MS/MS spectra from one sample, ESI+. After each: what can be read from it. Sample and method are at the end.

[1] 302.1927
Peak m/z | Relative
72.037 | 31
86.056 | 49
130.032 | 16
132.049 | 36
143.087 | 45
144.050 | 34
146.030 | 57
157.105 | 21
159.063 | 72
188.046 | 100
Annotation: Unknown. tR 112 s.

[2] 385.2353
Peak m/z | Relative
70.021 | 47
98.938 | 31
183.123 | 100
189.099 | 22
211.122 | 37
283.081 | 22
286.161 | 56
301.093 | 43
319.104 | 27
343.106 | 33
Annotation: No confident match or formula. tR 113 s.

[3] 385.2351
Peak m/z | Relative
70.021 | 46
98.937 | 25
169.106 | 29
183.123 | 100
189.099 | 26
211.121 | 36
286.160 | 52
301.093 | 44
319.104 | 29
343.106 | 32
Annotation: Unknown. tR 112 s.

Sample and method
Organism: Paenibacillus
Acquired on: impact HD
Study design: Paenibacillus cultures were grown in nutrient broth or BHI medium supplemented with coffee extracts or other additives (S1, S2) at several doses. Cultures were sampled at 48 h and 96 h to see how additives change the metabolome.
Treatment: no additive
Medium: Nutrient Broth
Material: bacterial culture extract
Time: 96 h
Project: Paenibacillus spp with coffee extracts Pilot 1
